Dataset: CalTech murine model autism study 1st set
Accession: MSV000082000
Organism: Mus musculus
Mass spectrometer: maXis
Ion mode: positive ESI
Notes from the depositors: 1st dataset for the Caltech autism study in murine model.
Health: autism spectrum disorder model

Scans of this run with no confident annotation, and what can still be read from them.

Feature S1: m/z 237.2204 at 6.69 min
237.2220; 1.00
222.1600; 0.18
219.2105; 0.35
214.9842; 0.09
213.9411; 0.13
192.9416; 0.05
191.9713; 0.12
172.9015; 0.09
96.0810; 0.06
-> Tentative composition C16H29O+. A better scan would help confirm this.

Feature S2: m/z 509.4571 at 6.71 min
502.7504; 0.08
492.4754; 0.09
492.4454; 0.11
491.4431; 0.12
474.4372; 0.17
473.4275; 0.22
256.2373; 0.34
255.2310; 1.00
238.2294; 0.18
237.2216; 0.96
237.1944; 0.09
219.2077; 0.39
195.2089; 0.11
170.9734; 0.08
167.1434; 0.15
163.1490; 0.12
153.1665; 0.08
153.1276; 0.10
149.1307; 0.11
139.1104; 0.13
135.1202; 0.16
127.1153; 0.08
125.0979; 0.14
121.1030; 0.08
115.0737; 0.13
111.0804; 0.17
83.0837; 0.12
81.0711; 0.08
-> Ion formula C32H61O4+; adduct and structure open. A better scan would help confirm this.
Peak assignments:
111.0804 = C7H11O+
139.1104 = C9H15O+
153.1276 = C10H17O+
167.1434 = C11H19O+
237.2216 = C16H29O+
255.2310 = C16H31O2+
491.4431 = C32H59O3+ (loss of H2O)

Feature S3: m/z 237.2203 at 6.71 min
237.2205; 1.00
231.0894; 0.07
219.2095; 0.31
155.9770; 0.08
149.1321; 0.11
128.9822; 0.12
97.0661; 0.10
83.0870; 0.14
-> C16H29O+; most likely C16H28O as [M+H]+. No structure assigned.

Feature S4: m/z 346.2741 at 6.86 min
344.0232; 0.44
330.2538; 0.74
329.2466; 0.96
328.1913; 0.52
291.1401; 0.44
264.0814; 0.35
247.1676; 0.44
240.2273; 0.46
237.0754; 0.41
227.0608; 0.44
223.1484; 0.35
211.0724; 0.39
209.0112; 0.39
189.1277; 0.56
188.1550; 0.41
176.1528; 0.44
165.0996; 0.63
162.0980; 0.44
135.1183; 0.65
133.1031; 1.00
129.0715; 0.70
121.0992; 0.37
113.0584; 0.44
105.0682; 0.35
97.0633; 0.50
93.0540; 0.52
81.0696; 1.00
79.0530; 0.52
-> Ion formula C22H36NO2+; adduct and structure open. Some main peaks are unassigned, so the spectrum may be mixed.

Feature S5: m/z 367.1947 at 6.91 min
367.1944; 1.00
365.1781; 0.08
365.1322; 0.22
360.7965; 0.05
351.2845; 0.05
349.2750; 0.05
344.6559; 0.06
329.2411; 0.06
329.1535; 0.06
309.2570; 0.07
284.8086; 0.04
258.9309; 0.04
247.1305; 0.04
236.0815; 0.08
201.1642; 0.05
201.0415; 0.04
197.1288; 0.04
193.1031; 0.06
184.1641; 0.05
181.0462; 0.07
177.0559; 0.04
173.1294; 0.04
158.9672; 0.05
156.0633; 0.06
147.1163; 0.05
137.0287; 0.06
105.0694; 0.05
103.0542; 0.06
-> By mass alone: 147.1163 C11H15+, 105.0694 C8H9+, 103.0542 C8H7+.

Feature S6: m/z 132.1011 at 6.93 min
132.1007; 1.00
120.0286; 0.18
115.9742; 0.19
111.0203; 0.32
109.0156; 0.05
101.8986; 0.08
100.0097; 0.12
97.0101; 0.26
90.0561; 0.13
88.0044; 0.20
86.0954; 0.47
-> C6H14NO2+; most likely C6H13NO2 as [M+H]+. No structure assigned.

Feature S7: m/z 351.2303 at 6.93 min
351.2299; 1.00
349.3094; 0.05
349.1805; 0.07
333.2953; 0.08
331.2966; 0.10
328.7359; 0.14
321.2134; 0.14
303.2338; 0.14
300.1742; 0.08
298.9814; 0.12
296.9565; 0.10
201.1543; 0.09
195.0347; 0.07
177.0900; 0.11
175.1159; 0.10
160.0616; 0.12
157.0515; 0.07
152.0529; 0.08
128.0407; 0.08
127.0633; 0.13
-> Tentative composition C22H32NaO2+. This ion alone may not settle the call.

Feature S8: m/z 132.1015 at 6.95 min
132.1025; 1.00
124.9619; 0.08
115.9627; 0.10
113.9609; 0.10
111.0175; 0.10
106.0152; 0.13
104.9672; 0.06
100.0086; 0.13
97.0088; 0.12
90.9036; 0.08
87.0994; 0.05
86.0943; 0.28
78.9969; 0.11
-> Tentative composition C6H14NO2+.

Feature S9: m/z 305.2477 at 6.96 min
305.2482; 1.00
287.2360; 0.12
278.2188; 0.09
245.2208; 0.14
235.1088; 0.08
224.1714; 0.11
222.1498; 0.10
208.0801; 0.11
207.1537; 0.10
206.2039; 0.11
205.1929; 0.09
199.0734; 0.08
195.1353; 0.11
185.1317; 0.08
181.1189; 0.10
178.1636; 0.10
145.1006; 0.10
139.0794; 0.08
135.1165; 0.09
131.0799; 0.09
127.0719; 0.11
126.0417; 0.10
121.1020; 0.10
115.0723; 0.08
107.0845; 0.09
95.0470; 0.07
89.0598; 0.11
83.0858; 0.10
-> Tentative composition C20H33O2+.

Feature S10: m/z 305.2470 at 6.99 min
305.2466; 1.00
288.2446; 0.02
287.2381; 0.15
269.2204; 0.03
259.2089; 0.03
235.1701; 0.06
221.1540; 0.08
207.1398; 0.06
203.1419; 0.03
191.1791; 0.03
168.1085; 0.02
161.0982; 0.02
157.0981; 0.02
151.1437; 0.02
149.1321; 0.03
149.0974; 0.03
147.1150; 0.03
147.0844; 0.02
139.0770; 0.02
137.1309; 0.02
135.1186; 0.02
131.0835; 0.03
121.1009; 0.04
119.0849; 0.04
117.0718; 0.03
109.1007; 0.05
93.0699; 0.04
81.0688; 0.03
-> Ion formula C20H33O2+; adduct and structure open.

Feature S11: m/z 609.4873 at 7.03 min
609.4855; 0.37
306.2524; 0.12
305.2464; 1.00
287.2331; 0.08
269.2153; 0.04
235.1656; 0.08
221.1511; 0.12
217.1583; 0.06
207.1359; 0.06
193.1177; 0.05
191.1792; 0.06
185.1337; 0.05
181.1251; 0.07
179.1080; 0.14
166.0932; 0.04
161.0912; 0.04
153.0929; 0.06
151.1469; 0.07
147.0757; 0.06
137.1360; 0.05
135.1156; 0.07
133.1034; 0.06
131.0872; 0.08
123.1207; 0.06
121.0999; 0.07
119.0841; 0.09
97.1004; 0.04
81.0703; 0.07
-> Tentative composition C40H65O4+.
Peak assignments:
81.0703 = C6H9+
97.1004 = C7H13+
121.0999 = C9H13+
135.1156 = C10H15+
151.1469 = C11H19+
191.1792 = C14H23+
217.1583 = C15H21O+
305.2464 = C20H33O2+
609.4855 = precursor

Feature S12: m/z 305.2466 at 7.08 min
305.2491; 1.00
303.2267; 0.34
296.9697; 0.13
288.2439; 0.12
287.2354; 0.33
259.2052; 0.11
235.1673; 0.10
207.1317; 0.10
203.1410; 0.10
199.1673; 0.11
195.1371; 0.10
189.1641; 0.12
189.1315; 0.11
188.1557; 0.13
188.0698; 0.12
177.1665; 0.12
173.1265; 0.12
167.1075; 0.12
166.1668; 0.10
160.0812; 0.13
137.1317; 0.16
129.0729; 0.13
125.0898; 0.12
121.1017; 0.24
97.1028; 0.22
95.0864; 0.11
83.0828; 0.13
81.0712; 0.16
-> Losses from the precursor: H2O to 287.2354, C2H6O to 259.2052. By mass alone: 137.1317 C10H17+.

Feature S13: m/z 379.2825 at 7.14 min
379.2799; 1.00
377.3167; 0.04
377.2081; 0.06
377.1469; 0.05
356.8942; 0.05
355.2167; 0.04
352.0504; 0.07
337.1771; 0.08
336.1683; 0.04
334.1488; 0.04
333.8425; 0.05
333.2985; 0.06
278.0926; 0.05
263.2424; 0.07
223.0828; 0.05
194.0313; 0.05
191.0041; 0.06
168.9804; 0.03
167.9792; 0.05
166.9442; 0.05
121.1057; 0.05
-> Ion formula C21H40NaO4+; adduct and structure open. This ion alone may not settle the call.

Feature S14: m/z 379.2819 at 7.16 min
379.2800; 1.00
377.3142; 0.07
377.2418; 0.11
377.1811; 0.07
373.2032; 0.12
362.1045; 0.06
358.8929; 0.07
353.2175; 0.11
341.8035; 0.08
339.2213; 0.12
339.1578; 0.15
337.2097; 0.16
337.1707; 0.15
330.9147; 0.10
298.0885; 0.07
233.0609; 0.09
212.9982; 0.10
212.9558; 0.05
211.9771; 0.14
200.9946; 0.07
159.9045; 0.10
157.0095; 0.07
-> Ion formula C21H40NaO4+; adduct and structure open. This ion alone may not settle the call. Some main peaks are unassigned, so the spectrum may be mixed.

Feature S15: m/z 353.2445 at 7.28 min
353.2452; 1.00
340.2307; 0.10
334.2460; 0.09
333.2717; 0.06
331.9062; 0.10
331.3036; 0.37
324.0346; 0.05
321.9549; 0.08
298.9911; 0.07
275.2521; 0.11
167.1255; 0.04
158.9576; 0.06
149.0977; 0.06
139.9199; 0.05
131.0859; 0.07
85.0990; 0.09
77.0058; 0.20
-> Ion formula C22H34NaO2+; adduct and structure open. This ion alone may not settle the call.
